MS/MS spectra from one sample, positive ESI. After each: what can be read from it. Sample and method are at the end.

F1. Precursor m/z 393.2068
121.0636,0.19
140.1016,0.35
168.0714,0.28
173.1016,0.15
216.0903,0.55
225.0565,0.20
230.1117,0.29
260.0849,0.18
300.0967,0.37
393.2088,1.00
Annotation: Composition C16H34NaO9+; not identified further. Another ion of the same compound would help confirm this. tR 59 s.

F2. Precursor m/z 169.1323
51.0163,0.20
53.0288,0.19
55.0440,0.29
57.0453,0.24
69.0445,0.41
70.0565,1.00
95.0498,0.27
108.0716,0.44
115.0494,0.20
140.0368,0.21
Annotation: Tentative composition C9H17N2O+. A better scan would help confirm this. Some main peaks are unassigned, so the spectrum may be mixed. tR 61 s.

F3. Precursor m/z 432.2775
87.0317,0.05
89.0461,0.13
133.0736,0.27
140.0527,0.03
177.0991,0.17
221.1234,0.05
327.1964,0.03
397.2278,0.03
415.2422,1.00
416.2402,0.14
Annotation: Tentative composition C18H42NO10+. A better scan would help confirm this. tR 62 s.

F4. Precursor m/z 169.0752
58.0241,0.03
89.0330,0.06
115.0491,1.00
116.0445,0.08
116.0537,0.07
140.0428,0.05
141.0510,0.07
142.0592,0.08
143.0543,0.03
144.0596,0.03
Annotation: Composition C11H9N2+; not identified further. A better scan would help confirm this. Some main peaks are unassigned, so the spectrum may be mixed. tR 65 s.

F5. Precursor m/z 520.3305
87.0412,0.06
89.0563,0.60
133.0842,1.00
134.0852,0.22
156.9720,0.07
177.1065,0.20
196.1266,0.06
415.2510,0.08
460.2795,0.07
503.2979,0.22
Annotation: Composition C22H50NO12+; not identified further. A better scan would help confirm this. tR 66 s.

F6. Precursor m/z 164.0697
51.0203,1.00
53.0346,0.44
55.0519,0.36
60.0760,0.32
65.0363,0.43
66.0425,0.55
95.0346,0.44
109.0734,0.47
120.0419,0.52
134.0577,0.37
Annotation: Tentative composition C9H10NO2+. Some main peaks are unassigned, so the spectrum may be mixed. tR 68 s.

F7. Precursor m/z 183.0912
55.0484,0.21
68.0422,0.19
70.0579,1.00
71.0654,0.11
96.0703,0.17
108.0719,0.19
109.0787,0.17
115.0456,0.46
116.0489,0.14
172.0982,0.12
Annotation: Composition C12H11N2+; not identified further. A better scan would help confirm this. Some main peaks are unassigned, so the spectrum may be mixed. tR 70 s.

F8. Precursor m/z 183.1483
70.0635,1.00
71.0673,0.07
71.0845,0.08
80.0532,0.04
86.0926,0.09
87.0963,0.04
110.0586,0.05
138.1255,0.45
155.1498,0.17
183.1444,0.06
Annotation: Likely formula C10H18N2O ([M+H]+, ion C10H19N2O+). Likely class: Carboxylic acids and derivatives. A better scan would help confirm this. tR 71 s.
Peaks: 110.0586 = C6H8NO+ loss of C4H11N | 71.0845 = C5H11+ | 70.0635 = C4H8N+

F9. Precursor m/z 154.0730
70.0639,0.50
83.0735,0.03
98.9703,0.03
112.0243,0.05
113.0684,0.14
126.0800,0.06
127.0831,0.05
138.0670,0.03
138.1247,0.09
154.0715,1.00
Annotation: No formula scored well. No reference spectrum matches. tR 71 s.

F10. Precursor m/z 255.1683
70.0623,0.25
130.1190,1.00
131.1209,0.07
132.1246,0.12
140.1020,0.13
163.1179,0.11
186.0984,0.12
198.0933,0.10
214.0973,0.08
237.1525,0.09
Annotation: Composition C13H23N2O3+; not identified further. A better scan would help confirm this. Some main peaks are unassigned, so the spectrum may be mixed. tR 72 s.

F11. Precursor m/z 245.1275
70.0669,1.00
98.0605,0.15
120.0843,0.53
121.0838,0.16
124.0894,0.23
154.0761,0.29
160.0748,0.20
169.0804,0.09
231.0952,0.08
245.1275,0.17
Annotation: Composition C14H17N2O2+; not identified further. Some main peaks are unassigned, so the spectrum may be mixed. tR 74 s.

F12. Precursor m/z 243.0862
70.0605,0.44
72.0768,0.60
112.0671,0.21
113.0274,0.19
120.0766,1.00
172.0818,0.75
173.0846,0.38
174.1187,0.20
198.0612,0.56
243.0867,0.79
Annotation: Tentative composition C12H11N4O2+. Some main peaks are unassigned, so the spectrum may be mixed. tR 81 s.

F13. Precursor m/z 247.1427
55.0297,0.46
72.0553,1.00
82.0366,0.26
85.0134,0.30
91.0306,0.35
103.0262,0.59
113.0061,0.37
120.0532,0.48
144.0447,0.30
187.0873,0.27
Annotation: Tentative composition C14H19N2O2+. A better scan would help confirm this. Some main peaks are unassigned, so the spectrum may be mixed. tR 82 s.

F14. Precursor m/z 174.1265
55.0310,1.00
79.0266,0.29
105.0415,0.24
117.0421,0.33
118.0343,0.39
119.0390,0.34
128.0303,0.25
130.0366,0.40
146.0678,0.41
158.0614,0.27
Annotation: Tentative composition C12H16N+. A better scan would help confirm this. Some main peaks are unassigned, so the spectrum may be mixed. tR 82 s.

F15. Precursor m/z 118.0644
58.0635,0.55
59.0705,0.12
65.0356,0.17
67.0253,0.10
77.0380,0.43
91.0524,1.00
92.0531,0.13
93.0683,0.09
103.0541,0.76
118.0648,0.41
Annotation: Tentative composition C8H8N+. A better scan would help confirm this. tR 88 s.

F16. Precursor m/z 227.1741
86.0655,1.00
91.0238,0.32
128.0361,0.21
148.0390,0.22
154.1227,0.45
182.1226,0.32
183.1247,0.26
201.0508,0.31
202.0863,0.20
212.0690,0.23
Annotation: Tentative composition C12H23N2O2+. A better scan would help confirm this. Some main peaks are unassigned, so the spectrum may be mixed. tR 89 s.

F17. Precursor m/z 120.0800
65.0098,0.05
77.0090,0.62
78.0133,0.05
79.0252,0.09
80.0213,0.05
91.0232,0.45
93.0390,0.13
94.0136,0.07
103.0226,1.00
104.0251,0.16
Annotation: Tentative composition C8H10N+. Some main peaks are unassigned, so the spectrum may be mixed. tR 89 s.

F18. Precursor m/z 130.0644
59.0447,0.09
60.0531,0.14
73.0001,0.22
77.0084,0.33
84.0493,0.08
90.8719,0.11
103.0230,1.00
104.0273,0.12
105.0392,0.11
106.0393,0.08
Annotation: Tentative composition C9H8N+. A better scan would help confirm this. Some main peaks are unassigned, so the spectrum may be mixed. tR 91 s.

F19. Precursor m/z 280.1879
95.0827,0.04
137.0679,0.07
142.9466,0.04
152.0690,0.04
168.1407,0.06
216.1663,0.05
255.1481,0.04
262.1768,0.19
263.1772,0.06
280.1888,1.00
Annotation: Composition C16H26NO3+; not identified further. A better scan would help confirm this. tR 93 s.

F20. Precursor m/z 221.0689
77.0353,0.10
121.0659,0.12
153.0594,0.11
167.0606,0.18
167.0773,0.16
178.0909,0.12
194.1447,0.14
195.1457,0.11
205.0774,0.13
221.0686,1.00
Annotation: Tentative composition C14H9N2O+. A better scan would help confirm this. tR 95 s.

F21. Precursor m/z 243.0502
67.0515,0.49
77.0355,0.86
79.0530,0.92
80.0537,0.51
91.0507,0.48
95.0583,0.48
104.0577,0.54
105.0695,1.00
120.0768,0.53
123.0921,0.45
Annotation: Tentative composition C14H8N2NaO+. Another ion of the same compound would help confirm this. Some main peaks are unassigned, so the spectrum may be mixed. tR 95 s.

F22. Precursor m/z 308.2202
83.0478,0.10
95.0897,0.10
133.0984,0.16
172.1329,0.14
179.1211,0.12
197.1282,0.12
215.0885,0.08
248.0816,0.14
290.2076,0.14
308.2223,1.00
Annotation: Tentative composition C18H30NO3+. tR 97 s.

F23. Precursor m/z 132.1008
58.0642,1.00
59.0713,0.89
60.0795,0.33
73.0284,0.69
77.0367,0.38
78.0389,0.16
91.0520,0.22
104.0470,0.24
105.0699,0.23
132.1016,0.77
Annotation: Likely formula C6H13NO2 ([M+H]+, ion C6H14NO2+). tR 97 s.
Peaks: 132.1016 = precursor | 73.0284 = C3H5O2+ loss of C3H9N | 60.0795 = C3H10N+ loss of C3H4O2 | 58.0642 = C3H8N+ loss of C3H6O2
Structure candidates for C6H13NO2 [M+H]+, most likely first: Beta-alanine betaine, C[N+](C)(C)CCC(=O)[O-], p=52% | something else, p=48%

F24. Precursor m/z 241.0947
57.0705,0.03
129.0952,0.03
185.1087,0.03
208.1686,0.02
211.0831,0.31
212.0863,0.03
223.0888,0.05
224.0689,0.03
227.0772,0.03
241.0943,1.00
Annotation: Tentative composition C14H13N2O2+. A better scan would help confirm this. tR 99 s.

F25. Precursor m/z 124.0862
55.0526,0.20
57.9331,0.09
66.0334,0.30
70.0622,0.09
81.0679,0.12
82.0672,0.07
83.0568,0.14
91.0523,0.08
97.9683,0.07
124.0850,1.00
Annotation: Small ions: 55.0526 C4H7+. No formula scored well. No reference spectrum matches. tR 100 s.

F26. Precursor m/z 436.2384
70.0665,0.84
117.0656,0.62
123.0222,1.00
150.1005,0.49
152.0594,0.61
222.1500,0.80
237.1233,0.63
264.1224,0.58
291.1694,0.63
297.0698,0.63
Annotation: Small ions: 70.0665 C4H8N+. Often a marker: 70.0665 (proline immonium); isomers are possible. No formula scored well. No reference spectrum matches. tR 101 s.

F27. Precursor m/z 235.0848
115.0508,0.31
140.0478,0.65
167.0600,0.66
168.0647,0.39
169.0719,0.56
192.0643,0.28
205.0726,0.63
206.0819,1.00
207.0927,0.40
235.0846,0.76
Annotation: Likely formula C15H10N2O ([M+H]+, ion C15H11N2O+). tR 101 s.

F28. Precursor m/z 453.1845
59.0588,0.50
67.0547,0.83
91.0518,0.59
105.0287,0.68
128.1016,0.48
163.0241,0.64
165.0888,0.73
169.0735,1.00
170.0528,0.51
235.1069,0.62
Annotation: Small ions: 67.0547 C5H7+, 59.0588 C2H7N2+. No formula scored well. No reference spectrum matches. tR 104 s.

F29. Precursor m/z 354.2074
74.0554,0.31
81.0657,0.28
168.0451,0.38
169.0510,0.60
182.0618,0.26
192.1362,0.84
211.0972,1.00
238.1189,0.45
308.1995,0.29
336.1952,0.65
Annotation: Losses from the precursor: H2O to 336.1952. No formula scored well. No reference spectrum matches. tR 105 s.

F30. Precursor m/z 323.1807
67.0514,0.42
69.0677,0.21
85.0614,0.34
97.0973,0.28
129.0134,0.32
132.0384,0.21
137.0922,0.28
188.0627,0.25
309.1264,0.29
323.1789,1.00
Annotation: No formula scored well. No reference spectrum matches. tR 109 s.

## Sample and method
Organism: Antarctic bacteria
MS platform: Agilent QTOF
Study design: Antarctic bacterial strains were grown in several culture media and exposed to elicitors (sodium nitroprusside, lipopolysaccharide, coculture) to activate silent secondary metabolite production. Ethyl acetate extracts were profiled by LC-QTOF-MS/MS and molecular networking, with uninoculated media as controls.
Run details: treatment: sodium nitroprusside (SNP)
Dataset: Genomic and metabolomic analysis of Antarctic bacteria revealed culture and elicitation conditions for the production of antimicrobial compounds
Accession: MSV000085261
